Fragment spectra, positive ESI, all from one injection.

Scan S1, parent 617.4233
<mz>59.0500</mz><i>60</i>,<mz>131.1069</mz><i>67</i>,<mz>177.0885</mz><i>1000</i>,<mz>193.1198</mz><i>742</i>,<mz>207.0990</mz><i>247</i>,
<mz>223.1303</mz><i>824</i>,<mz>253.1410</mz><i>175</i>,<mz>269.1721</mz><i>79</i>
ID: Small ions: 131.1069 C7H15O2+, 59.0500 C3H7O+. Retention 7.5 min.

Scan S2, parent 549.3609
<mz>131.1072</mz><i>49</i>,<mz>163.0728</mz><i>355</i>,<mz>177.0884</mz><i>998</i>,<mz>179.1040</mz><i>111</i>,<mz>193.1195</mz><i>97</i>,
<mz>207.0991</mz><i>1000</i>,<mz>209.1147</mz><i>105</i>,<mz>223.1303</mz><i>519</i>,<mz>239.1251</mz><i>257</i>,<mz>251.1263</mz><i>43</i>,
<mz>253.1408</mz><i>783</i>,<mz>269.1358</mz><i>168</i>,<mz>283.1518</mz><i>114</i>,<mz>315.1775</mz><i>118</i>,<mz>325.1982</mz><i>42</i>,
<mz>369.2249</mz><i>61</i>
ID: Ranked ion formulas (unconfirmed): C26H54NaO10+, score 0.13. Retention 7.5 min.

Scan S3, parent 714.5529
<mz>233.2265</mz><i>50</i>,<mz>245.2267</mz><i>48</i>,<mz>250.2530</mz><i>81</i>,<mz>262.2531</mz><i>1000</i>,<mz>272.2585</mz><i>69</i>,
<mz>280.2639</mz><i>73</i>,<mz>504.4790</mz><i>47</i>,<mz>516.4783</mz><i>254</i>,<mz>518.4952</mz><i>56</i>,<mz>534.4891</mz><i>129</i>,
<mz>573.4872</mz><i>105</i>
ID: Tentatively the lipid HexCer 34:2;O3 (C40H75NO9, [M+H]+). Retention 7.5 min.
Fragment ions: 233.2265 C17H29+; 245.2267 C18H29+; 250.2530 C17H32N+; 262.2531 C18H32N+; 272.2585 C16H34NO2+; 280.2639 C18H34NO+; 504.4790 C33H62NO2+; 516.4783 C34H62NO2+ (C6H14O7 lost); 518.4952 C34H64NO2+ (C6H12O7 lost); 534.4891 C34H64NO3+ (C6H12O6 lost); 573.4872 C37H65O4+ (C3H11NO5 lost)

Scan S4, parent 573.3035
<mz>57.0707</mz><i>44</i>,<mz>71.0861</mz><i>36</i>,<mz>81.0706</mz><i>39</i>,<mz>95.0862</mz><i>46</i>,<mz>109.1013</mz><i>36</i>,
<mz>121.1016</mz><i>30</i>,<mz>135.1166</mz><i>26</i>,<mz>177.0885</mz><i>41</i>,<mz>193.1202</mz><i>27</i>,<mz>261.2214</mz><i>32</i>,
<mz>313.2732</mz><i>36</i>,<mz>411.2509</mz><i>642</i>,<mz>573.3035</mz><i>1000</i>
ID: Tentative composition C30H46NaO9+. Retention 7.6 min.
Fragment ions: 57.0707 C4H9+; 71.0861 C5H11+; 81.0706 C6H9+; 95.0862 C7H11+; 109.1013 C8H13+; 121.1016 C9H13+; 135.1166 C10H15+; 177.0885 C9H14NaO2+; 193.1202 C10H18NaO2+; 261.2214 C18H29O+; 313.2732 C19H37O3+; 411.2509 C24H36NaO4+ (C6H10O5 lost); 573.3035 C30H46NaO9+ (precursor)

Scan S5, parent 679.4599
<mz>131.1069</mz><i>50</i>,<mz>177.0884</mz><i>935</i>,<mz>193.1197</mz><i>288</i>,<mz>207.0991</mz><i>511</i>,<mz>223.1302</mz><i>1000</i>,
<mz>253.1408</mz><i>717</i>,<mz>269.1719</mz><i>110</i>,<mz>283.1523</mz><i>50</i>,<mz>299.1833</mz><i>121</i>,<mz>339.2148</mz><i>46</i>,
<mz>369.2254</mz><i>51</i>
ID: [M+Na]+ of C33H68O12, probably PPG (11), CC(O)COC(C)COC(C)COC(C)COC(C)COC(C)COC(C)COC(C)COC(C)COC(C)COC(C)CO. This ion alone may not settle the call. Retention 7.6 min.
Fragment ions: 131.1069 C7H15O2+; 269.1719 C13H26NaO4+; 299.1833 C14H28NaO5+

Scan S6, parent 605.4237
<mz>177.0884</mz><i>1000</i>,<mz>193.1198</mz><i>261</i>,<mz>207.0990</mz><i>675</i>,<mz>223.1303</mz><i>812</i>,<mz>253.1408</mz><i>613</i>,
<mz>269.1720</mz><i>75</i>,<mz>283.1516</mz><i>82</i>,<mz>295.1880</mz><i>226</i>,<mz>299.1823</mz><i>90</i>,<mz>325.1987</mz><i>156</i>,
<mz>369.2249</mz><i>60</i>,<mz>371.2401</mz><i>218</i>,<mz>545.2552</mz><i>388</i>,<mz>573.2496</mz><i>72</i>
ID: Tentatively Polidocanol, CCCCCCCCCCCCOCCOCCOCCOCCOCCOCCOCCOCCOCCO or a related isomer (C30H62O10, [M+Na]+). This ion alone may not settle the call. Retention 7.7 min.
Fragment ions: 269.1720 C13H26NaO4+; 299.1823 C14H28NaO5+; 371.2401 C18H36NaO6+

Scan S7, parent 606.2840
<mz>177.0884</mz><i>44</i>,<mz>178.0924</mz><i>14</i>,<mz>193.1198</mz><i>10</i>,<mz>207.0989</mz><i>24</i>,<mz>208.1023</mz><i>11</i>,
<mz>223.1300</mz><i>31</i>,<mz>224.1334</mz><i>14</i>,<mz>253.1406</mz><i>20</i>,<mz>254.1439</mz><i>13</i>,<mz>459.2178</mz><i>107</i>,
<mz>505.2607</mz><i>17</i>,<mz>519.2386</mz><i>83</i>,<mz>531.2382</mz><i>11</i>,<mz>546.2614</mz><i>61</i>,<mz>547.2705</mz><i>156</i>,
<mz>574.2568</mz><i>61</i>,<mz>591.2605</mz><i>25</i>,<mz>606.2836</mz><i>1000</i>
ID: Mass differences fit CH4O to 574.2568, C2H4O2 to 546.2614. Retention 7.7 min.

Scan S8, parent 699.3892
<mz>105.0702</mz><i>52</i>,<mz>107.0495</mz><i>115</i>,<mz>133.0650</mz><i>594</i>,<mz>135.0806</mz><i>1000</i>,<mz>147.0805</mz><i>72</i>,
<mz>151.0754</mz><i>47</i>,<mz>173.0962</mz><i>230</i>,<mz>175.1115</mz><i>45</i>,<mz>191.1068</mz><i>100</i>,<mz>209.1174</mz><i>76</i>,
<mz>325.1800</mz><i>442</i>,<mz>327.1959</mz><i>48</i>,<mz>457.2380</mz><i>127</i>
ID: Tentatively CCCCOCC(O)COc1ccc(C(C)(C)c2ccc(OCC(O)COc3ccc(C(C)(C)c4ccc(OCC5CO5)cc4)cc3)cc2)cc1 or a related isomer (C43H54O8, [M+H]+). Retention 7.7 min.
Fragment ions: 105.0702 C8H9+; 107.0495 C7H7O+; 133.0650 C9H9O+; 135.0806 C9H11O+; 147.0805 C10H11O+; 151.0754 C9H11O2+; 173.0962 C12H13O+; 175.1115 C12H15O+; 191.1068 C12H15O2+; 209.1174 C12H17O3+; 325.1800 C21H25O3+; 327.1959 C21H27O3+; 457.2380 C30H33O4+
Structure candidates for C43H54O8 [M+H]+, most likely first: 0.40 CCCCOCC(O)COc1ccc(C(C)(C)c2ccc(OCC(O)COc3ccc(C(C)(C)c4ccc(OCC5CO5)cc4)cc3)cc2)cc1; 0.12 CC(C)COCC(O)COc1ccc(C(C)(C)c2ccc(OCC(O)COc3ccc(C(C)(C)c4ccc(OCC5CO5)cc4)cc3)cc2)cc1; 0.48 not listed

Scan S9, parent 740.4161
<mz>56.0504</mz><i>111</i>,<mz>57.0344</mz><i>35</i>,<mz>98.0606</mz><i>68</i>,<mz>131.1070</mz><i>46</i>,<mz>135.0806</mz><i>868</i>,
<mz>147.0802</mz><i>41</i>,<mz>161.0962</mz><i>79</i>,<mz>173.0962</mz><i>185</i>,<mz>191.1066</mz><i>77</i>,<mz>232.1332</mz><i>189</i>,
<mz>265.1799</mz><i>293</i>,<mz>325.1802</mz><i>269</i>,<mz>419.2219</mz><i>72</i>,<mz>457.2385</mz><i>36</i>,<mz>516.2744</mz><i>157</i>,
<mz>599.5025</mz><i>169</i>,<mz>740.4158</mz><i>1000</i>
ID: Tentative composition C45H58NO8+. Retention 7.7 min.
Fragment ions: 56.0504 C3H6N+; 57.0344 C3H5O+; 98.0606 C5H8NO+; 131.1070 C7H15O2+; 135.0806 C9H11O+; 147.0802 C10H11O+; 161.0962 C11H13O+; 173.0962 C12H13O+; 191.1066 C12H15O2+; 232.1332 C14H18NO2+; 265.1799 C16H25O3+; 325.1802 C21H25O3+; 419.2219 C27H31O4+; 457.2385 C30H33O4+; 516.2744 C32H38NO5+; 740.4158 C45H58NO8+ (precursor)

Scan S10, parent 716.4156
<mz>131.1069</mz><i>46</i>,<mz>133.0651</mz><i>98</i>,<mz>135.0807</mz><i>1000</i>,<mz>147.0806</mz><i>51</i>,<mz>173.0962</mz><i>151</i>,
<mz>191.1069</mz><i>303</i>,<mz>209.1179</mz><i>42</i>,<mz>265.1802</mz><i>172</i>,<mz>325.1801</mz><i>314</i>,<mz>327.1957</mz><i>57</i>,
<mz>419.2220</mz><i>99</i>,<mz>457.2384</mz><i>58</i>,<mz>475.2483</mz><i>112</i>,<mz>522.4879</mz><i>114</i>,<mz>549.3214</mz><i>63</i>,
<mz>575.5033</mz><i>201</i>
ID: Tentatively CCCCOCC(O)COc1ccc(C(C)(C)c2ccc(OCC(O)COc3ccc(C(C)(C)c4ccc(OCC5CO5)cc4)cc3)cc2)cc1 or a related isomer (C43H54O8, [M+NH4]+). Likely class: Benzene and substituted derivatives. Retention 7.7 min.
Fragment ions: 131.1069 C7H15O2+; 133.0651 C9H9O+; 135.0807 C9H11O+; 147.0806 C10H11O+; 173.0962 C12H13O+; 191.1069 C12H15O2+; 209.1179 C12H17O3+; 265.1802 C16H25O3+; 325.1801 C21H25O3+; 327.1957 C21H27O3+; 419.2220 C27H31O4+; 457.2384 C30H33O4+; 475.2483 C30H35O5+; 549.3214 C34H45O6+ (C9H13NO2 lost)
Structure candidates for C43H54O8 [M+NH4]+, most likely first: 0.37 CCCCOCC(O)COc1ccc(C(C)(C)c2ccc(OCC(O)COc3ccc(C(C)(C)c4ccc(OCC5CO5)cc4)cc3)cc2)cc1; 0.15 CC(C)COCC(O)COc1ccc(C(C)(C)c2ccc(OCC(O)COc3ccc(C(C)(C)c4ccc(OCC5CO5)cc4)cc3)cc2)cc1; 0.48 not listed

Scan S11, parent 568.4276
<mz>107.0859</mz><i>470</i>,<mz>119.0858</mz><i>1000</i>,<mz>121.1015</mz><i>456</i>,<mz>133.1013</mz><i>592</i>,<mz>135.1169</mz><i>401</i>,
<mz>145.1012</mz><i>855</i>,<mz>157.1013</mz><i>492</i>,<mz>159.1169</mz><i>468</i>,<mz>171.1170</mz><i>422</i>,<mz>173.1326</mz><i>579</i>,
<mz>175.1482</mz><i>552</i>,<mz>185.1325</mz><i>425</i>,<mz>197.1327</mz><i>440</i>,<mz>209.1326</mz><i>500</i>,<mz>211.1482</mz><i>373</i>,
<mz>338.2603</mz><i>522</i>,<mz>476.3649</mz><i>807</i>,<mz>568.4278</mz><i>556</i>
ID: Ranked ion formulas (unconfirmed): C36H59NO2P+, score 0.14. Small ions: 173.1326 C13H17+, 171.1170 C13H15+, 159.1169 C12H15+, 157.1013 C12H13+, 145.1012 C11H13+, 135.1169 C10H15+, 133.1013 C10H13+, 121.1015 C9H13+, 119.0858 C9H11+, 107.0859 C8H11+. Retention 7.8 min.

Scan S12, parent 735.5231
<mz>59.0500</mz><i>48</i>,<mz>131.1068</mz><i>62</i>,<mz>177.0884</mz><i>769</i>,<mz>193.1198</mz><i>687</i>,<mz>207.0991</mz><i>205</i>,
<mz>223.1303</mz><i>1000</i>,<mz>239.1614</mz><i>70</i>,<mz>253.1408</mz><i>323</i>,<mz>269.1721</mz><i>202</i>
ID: Ranked ion formulas (unconfirmed): C37H76NaO12+, score 0.25. Small ions: 131.1068 C7H15O2+. Retention 7.9 min.

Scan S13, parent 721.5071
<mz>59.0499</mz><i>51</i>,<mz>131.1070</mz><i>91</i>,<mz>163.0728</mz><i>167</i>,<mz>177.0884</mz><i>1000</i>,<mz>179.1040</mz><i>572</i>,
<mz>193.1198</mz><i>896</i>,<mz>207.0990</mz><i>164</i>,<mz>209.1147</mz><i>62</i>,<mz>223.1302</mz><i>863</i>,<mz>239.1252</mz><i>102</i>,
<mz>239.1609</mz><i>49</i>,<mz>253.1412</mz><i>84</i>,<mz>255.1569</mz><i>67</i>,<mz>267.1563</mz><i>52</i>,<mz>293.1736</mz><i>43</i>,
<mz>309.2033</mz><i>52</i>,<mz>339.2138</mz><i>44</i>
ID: Ranked ion formulas (unconfirmed): C36H74NaO12+, score 0.12. Small ions: 131.1070 C7H15O2+, 59.0499 C3H7O+. Retention 8.0 min.

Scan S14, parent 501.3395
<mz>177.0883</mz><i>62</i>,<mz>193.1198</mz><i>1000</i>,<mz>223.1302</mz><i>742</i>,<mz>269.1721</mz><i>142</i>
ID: Ranked ion formulas (unconfirmed): C25H50NaO8+, score 0.23. Retention 8.0 min.

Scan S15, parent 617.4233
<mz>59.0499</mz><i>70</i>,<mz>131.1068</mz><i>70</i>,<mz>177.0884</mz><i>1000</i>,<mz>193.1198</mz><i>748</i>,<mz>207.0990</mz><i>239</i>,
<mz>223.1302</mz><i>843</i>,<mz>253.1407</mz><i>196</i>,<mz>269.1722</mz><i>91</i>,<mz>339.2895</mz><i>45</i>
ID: Small ions: 131.1068 C7H15O2+, 59.0499 C3H7O+. Retention 8.0 min.

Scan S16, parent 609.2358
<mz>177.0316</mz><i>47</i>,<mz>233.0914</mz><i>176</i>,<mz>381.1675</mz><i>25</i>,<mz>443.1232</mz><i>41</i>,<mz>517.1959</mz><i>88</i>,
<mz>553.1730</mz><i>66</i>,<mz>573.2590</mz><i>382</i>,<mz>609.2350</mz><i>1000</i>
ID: Mass differences fit HCl to 573.2590, C4H8 to 553.1730. Retention 8.0 min.

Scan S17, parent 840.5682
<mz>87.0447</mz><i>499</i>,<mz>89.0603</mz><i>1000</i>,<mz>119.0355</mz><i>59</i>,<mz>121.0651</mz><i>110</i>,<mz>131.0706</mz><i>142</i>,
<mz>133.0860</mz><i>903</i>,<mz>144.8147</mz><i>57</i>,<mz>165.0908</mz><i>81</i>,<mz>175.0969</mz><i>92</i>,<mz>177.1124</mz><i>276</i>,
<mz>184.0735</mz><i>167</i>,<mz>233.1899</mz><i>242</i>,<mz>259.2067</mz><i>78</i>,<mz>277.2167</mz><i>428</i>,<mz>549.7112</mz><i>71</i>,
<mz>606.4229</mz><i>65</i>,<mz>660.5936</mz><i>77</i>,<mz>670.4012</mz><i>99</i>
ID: Ion C42H82NO15+, likely [M+NH4]+ of C42H78O15; structure open. Retention 8.1 min.
Fragment ions: 87.0447 C4H7O2+; 89.0603 C4H9O2+; 121.0651 C8H9O+; 131.0706 C6H11O3+; 133.0860 C6H13O3+; 165.0908 C10H13O2+; 175.0969 C8H15O4+; 177.1124 C8H17O4+; 184.0735 C9H12O4+•; 233.1899 C16H25O+; 259.2067 C18H27O+; 277.2167 C18H29O2+; 606.4229 C31H60NO10+; 670.4012 C31H60NO14+ (C11H22O lost)
Structure candidates for C42H78O15 [M+NH4]+, most likely first: 0.30 Triton X-100.14, CC(C)(C)CC(C)(C)c1ccc(OCCOCCOCCOCCOCCOCCOCCOCCOCCOCCOCCOCCOCCOCCO)cc1; 0.15 CCCCCCCCc1ccc(OCCOCCOCCOCCOCCOCCOCCOCCOCCOCCOCCOCCOCCOCCO)cc1; 0.55 not listed

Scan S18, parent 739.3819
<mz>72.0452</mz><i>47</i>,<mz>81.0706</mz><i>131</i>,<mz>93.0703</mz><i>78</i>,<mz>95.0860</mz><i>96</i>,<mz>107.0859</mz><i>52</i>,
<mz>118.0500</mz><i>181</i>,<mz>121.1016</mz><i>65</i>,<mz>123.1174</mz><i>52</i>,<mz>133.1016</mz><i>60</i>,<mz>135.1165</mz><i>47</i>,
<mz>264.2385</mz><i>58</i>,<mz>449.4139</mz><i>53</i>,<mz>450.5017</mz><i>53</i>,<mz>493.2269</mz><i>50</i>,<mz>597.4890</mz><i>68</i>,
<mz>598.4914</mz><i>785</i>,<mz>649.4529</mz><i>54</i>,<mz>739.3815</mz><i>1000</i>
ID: Small ions: 135.1165 C10H15+, 133.1016 C10H13+, 123.1174 C9H15+, 121.1016 C9H13+, 118.0500 C4H8NO3+, 107.0859 C8H11+, 95.0860 C7H11+, 93.0703 C7H9+, 81.0706 C6H9+, 72.0452 C3H6NO+. Retention 8.1 min.

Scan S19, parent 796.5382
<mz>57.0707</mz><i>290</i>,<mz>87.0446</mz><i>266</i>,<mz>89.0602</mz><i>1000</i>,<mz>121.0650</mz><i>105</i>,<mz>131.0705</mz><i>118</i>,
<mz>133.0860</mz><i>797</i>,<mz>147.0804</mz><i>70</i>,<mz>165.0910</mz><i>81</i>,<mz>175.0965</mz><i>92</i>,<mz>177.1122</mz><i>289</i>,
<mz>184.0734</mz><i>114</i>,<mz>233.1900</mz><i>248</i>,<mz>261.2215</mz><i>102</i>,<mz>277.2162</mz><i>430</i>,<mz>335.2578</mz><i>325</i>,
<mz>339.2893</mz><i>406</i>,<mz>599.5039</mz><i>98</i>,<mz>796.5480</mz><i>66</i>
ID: Ion C40H78NO14+, likely [M+NH4]+ of C40H74O14; structure open. A better scan would help confirm this. Retention 8.1 min.
Fragment ions: 57.0707 C4H9+; 87.0446 C4H7O2+; 89.0602 C4H9O2+; 121.0650 C8H9O+; 131.0705 C6H11O3+; 133.0860 C6H13O3+; 147.0804 C10H11O+; 165.0910 C10H13O2+; 175.0965 C8H15O4+; 177.1122 C8H17O4+; 184.0734 C9H12O4+•; 233.1900 C16H25O+; 261.2215 C18H29O+; 277.2162 C18H29O2+; 335.2578 C21H35O3+; 339.2893 C21H39O3+; 599.5039 C39H67O4+ (CH11NO10 lost); 796.5480 C40H78NO14+ (precursor)
Structure candidates for C40H74O14 [M+NH4]+, most likely first: 0.39 Triton X-100.13, CC(C)(C)CC(C)(C)c1ccc(OCCOCCOCCOCCOCCOCCOCCOCCOCCOCCOCCOCCOCCO)cc1; 0.18 CCCCCCCCc1ccc(OCCOCCOCCOCCOCCOCCOCCOCCOCCOCCOCCOCCOCCO)cc1; 0.43 not listed

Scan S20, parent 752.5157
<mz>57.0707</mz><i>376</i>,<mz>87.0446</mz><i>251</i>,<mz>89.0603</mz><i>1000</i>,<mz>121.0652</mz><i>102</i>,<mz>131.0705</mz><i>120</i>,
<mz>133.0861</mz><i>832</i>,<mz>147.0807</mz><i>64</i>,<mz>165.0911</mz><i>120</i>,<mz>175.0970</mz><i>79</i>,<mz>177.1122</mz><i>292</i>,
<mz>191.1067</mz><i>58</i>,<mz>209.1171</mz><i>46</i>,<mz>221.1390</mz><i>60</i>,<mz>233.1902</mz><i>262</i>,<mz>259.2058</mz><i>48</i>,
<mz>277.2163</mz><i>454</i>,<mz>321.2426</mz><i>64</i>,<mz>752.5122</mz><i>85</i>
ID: Tentatively CC(C)(C)CC(C)(C)c1ccc(OCCOCCOCCOCCOCCOCCOCCOCCOCCOCCOCCOCCO)cc1 (C38H70O13, [M+NH4]+). Likely class: Benzene and substituted derivatives. Retention 8.1 min.
Fragment ions: 57.0707 C4H9+; 87.0446 C4H7O2+; 89.0603 C4H9O2+; 121.0652 C8H9O+; 131.0705 C6H11O3+; 133.0861 C6H13O3+; 147.0807 C10H11O+; 165.0911 C10H13O2+; 175.0970 C8H15O4+; 177.1122 C8H17O4+; 191.1067 C12H15O2+; 209.1171 C12H17O3+; 221.1390 C10H21O5+; 233.1902 C16H25O+; 259.2058 C18H27O+; 277.2163 C18H29O2+; 321.2426 C20H33O3+; 752.5122 C38H74NO13+ (precursor)
Structure candidates for C38H70O13 [M+NH4]+, most likely first: 0.58 CC(C)(C)CC(C)(C)c1ccc(OCCOCCOCCOCCOCCOCCOCCOCCOCCOCCOCCOCCO)cc1; 0.08 CCCCCCCCc1ccc(OCCOCCOCCOCCOCCOCCOCCOCCOCCOCCOCCOCCO)cc1; 0.34 not listed

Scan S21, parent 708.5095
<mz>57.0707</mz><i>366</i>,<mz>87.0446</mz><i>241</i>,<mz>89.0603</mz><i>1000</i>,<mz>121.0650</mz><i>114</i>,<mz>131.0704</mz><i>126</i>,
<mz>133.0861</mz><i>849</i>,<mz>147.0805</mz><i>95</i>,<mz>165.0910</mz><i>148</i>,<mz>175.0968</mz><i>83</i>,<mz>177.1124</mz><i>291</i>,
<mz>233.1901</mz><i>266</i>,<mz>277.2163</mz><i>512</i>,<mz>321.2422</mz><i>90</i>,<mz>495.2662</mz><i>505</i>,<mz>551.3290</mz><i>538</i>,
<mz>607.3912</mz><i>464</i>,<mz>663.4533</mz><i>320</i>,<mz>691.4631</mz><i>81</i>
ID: Mass differences fit C2H7N to 663.4533. Small ions: 133.0861 C6H13O3+, 131.0704 C6H11O3+, 121.0650 C8H9O+, 89.0603 C4H9O2+, 87.0446 C4H7O2+, 57.0707 C4H9+. Possible markers: 133.0861 (polyethylene glycol unit), 89.0603 (polyethylene glycol unit). Retention 8.1 min.

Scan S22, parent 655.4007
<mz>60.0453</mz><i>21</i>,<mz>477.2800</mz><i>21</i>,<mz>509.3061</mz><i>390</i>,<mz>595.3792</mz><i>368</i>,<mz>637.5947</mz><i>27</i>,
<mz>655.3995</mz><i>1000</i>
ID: Mass differences fit C2H4O2 to 595.3792. Small ions: 60.0453 C2H6NO+. Retention 8.1 min.

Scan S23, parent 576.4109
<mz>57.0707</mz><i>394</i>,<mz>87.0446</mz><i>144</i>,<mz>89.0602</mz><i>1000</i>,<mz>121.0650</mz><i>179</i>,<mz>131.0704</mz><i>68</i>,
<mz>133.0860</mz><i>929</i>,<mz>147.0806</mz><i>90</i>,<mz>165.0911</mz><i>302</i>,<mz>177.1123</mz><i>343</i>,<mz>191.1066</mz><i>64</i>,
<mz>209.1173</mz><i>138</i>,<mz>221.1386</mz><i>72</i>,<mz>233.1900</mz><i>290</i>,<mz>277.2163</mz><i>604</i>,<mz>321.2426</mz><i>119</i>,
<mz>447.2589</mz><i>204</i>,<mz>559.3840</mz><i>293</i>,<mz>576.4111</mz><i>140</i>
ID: Tentatively Anapoe-X-114, CC(C)(C)CC(C)(C)c1ccc(OCCOCCOCCOCCOCCOCCOCCOCCO)cc1 (C30H54O9, [M+NH4]+). Retention 8.2 min.
Fragment ions: 57.0707 C4H9+; 87.0446 C4H7O2+; 89.0602 C4H9O2+; 121.0650 C8H9O+; 131.0704 C6H11O3+; 133.0860 C6H13O3+; 147.0806 C10H11O+; 165.0911 C10H13O2+; 177.1123 C8H17O4+; 191.1066 C12H15O2+; 209.1173 C12H17O3+; 221.1386 C10H21O5+; 233.1900 C16H25O+; 277.2163 C18H29O2+; 447.2589 C22H39O9+ (C8H19N lost); 559.3840 C30H55O9+ (NH3 lost); 576.4111 C30H58NO9+ (precursor)
Structure candidates for C30H54O9 [M+NH4]+, most likely first: 0.54 Anapoe-X-114, CC(C)(C)CC(C)(C)c1ccc(OCCOCCOCCOCCOCCOCCOCCOCCO)cc1; 0.11 CCCCCCCCc1ccc(OCCOCCOCCOCCOCCOCCOCCOCCO)cc1; 0.35 not listed

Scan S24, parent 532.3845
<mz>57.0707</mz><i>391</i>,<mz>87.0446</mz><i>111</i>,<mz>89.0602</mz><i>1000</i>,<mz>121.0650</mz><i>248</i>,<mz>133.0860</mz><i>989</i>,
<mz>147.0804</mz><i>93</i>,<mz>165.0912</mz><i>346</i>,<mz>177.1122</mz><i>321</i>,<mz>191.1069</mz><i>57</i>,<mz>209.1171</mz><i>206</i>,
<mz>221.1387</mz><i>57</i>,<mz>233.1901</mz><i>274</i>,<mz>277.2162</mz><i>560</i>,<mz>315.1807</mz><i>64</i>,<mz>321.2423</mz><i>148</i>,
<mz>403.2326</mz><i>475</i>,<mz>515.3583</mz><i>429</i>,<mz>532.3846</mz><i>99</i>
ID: [M+NH4]+ of C28H50O8, probably CC(C)(C)CC(C)(C)c1ccc(OCCOCCOCCOCCOCCOCCOCCO)cc1. Retention 8.2 min.
Fragment ions: 57.0707 C4H9+; 87.0446 C4H7O2+; 121.0650 C8H9O+; 147.0804 C10H11O+; 165.0912 C10H13O2+; 191.1069 C12H15O2+; 209.1171 C12H17O3+; 233.1901 C16H25O+; 277.2162 C18H29O2+; 315.1807 C16H27O6+; 403.2326 C20H35O8+ (C8H19N lost); 515.3583 C28H51O8+ (NH3 lost); 532.3846 C28H54NO8+ (precursor)
Structure candidates for C28H50O8 [M+NH4]+, most likely first: 0.79 CC(C)(C)CC(C)(C)c1ccc(OCCOCCOCCOCCOCCOCCOCCO)cc1; 0.21 not listed

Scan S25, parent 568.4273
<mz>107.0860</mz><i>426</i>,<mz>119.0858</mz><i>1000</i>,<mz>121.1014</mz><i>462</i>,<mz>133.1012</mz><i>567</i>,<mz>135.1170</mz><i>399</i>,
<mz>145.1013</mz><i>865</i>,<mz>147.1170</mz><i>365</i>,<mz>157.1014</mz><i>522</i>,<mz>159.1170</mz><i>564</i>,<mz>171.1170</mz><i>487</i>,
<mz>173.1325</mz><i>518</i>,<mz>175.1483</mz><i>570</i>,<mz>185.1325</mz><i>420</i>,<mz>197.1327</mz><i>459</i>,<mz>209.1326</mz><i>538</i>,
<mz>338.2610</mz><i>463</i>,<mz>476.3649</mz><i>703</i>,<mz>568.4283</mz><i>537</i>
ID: Ranked ion formulas (unconfirmed): C36H59NO2P+, score 0.13. Small ions: 173.1325 C13H17+, 171.1170 C13H15+, 159.1170 C12H15+, 157.1014 C12H13+, 147.1170 C11H15+, 145.1013 C11H13+, 135.1170 C10H15+, 133.1012 C10H13+, 121.1014 C9H13+, 119.0858 C9H11+, 107.0860 C8H11+. Retention 8.3 min.

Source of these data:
Sample origin: Pinus banksiana
Acquired on: Orbitrap Fusion
Setting: botanical garden, adult live plants
Material: leaf
Study: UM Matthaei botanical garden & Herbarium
Tags: Plant peptides
Accession: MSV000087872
